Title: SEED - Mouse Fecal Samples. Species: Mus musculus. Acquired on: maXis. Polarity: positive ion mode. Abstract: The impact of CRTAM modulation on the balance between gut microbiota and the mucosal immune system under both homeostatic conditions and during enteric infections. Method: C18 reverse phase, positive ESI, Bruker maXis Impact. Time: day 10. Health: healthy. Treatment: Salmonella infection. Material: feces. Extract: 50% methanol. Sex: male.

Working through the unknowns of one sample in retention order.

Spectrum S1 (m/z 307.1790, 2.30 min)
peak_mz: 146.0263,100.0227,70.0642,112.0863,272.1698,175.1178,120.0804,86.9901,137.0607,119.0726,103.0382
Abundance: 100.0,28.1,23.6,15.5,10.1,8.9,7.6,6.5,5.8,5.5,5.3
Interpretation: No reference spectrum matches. Formula: undetermined. Small ions: 120.0804 C8H10N+, 103.0382 C4H7O3+, 70.0642 C4H8N+. Often a marker: 70.0642 (proline immonium); isomers are possible.

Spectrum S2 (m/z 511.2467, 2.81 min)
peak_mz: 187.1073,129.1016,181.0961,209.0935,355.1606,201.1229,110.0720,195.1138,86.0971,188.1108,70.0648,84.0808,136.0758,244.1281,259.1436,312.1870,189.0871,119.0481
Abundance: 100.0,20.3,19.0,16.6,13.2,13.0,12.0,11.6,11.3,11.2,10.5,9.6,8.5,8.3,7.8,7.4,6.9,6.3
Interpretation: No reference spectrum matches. Formula: undetermined. Small ions: 136.0758 C8H10NO+, 84.0808 C5H10N+, 70.0648 C4H8N+.

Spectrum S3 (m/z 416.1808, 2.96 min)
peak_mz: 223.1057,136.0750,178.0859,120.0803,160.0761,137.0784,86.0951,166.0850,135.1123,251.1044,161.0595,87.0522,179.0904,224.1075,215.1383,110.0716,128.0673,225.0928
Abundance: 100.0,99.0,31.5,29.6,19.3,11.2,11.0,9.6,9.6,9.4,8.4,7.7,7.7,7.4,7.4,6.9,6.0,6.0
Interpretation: [M+H]+ of C21H25N3O6; probably Ser-Tyr-Phe, NC(CO)C(=O)NC(Cc1ccc(O)cc1)C(=O)NC(Cc1ccccc1)C(=O)O or a near isomer. Estimated probability 0.70.
Candidates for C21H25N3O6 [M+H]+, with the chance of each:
Ser-Tyr-Phe, NC(CO)C(=O)NC(Cc1ccc(O)cc1)C(=O)NC(Cc1ccccc1)C(=O)O, p=70%
Ser-Phe-Tyr, NC(CO)C(=O)NC(Cc1ccccc1)C(=O)NC(Cc1ccc(O)cc1)C(=O)O, p=3%
none of these, p=27%
Assigned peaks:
86.0951 = C5H12N+
110.0716 = C5H8N3+
120.0803 = C8H10N+
135.1123 = C5H15N2O2+
136.0750 = C8H10NO+
161.0595 = C10H9O2+
166.0850 = C9H12NO2+
178.0859 = C10H12NO2+
215.1383 = C10H19N2O3+
223.1057 = C11H15N2O3+ (loss of C10H11NO3)
251.1044 = C17H15O2+ (loss of C4H11N3O4)

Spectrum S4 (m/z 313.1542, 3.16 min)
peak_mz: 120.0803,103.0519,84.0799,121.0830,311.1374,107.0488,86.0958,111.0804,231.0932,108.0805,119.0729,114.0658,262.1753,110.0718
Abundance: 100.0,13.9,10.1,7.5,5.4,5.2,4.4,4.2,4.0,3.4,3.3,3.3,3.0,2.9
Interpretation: [M+H]+ of C18H20N2O3; probably Phe-Phe, NC(Cc1ccccc1)C(=O)NC(Cc1ccccc1)C(=O)O or a near isomer. Estimated probability 0.87.
Candidates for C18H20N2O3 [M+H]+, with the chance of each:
Phe-Phe, NC(Cc1ccccc1)C(=O)NC(Cc1ccccc1)C(=O)O, p=87%
none of these, p=13%
Assigned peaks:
84.0799 = C5H10N+
86.0958 = C5H12N+
107.0488 = C7H7O+
111.0804 = C7H11O+
120.0803 = C8H10N+ (loss of C10H11NO3)

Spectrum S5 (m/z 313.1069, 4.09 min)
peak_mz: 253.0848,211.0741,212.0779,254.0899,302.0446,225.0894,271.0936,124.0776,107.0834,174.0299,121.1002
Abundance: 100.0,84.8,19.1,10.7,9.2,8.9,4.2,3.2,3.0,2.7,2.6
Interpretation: Best ion formula, uncertain: C18H17O5+. Estimated probability 0.63.
Candidates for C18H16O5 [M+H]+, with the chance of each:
Combretastatin D-1, O=C1CCc2ccc(O)c(c2)Oc2ccc(cc2)C2OC2CO1, p=26%
O=C1CCc2ccc(O)c(c2)Oc2cccc(c2)C2OC2CO1, p=4%
none of these, p=70%
Assigned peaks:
211.0741 = C14H11O2+ (loss of C4H6O3)
225.0894 = C15H13O2+ (loss of C3H4O3)
253.0848 = C16H13O3+ (loss of C2H4O2)
271.0936 = C16H15O4+ (loss of C2H2O)

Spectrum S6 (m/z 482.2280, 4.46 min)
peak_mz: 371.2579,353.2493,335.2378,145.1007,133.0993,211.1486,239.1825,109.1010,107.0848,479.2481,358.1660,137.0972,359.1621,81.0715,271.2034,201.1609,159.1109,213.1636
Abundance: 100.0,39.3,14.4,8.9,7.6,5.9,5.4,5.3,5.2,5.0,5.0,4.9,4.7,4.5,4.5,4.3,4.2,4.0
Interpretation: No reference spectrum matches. Formula: undetermined. Small ions: 145.1007 C11H13+, 109.1010 C8H13+, 107.0848 C8H11+.

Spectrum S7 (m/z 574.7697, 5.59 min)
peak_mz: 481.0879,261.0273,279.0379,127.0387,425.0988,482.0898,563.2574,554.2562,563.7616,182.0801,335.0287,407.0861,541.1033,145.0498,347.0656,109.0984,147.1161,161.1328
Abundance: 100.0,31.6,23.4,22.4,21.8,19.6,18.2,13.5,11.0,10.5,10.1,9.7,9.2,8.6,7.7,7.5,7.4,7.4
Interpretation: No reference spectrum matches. Formula: undetermined. Small ions: 147.1161 C11H15+, 127.0387 C6H7O3+.

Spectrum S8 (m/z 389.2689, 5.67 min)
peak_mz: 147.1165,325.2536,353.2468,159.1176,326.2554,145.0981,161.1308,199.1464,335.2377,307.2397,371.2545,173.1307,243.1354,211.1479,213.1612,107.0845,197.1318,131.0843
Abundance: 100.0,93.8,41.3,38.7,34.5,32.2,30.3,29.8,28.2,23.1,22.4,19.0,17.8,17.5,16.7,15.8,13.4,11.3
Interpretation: [M+H]+ of C24H36O4; best candidate, uncertain: 3,12-Diketocholanic acid, CC(CCC(=O)O)C1CCC2C3CCC4CC(=O)CCC4(C)C3CC(=O)C12C. Likely class: Steroids and steroid derivatives. Estimated probability 0.67.
Candidates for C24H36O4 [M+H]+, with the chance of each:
3,12-Diketocholanic acid, CC(CCC(=O)O)C1CCC2C3CCC4CC(=O)CCC4(C)C3CC(=O)C12C, p=67%
7,12-Dioxo-5beta-cholan-24-oic acid, CC(CCC(=O)O)C1CCC2C3C(=O)CC4CCCCC4(C)C3CC(=O)C12C, p=3%
none of these, p=30%
Assigned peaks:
107.0845 = C8H11+
131.0843 = C10H11+
147.1165 = C11H15+
161.1308 = C12H17+
173.1307 = C13H17+
197.1318 = C15H17+ (loss of C9H20O4)
199.1464 = C15H19+ (loss of C9H18O4)
211.1479 = C16H19+ (loss of C8H18O4)
243.1354 = C16H19O2+ (loss of C8H18O2)
307.2397 = C23H31+ (loss of CH6O4)
353.2468 = C24H33O2+ (loss of 2 H2O)
371.2545 = C24H35O3+ (loss of H2O)

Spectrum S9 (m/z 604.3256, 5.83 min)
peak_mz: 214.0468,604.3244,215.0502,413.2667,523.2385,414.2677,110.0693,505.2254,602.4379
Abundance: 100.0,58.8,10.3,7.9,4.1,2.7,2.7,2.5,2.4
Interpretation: Best ion formula, uncertain: C34H47NNaO7+. Estimated probability 0.64.
Candidates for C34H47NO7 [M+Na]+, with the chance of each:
CC(CCC(=O)O)C1CCC2C3C(O)CC4CC(OC(=O)CC5C(=O)Nc6ccccc65)CCC4(C)C3CC(O)C12C (in silico), p=23%
none of these, p=77%
Assigned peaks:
214.0468 = C10H9NNaO3+
413.2667 = C26H37O4+ (loss of C8H10NNaO3)
604.3244 = C34H47NNaO7+ (precursor)

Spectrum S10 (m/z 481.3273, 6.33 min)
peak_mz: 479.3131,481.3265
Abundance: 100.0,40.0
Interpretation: The ion is C29H46NaO4+. Another ion of the same compound would help confirm this.

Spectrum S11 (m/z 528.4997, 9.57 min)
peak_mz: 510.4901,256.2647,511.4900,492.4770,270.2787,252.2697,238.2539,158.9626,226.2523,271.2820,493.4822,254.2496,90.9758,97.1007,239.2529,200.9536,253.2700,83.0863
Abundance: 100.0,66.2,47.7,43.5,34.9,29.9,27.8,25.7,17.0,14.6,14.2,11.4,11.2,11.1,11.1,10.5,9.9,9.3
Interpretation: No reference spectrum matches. Formula: undetermined. Neutral losses: 2 H2O to 492.4770. Small ions: 97.1007 C7H13+.
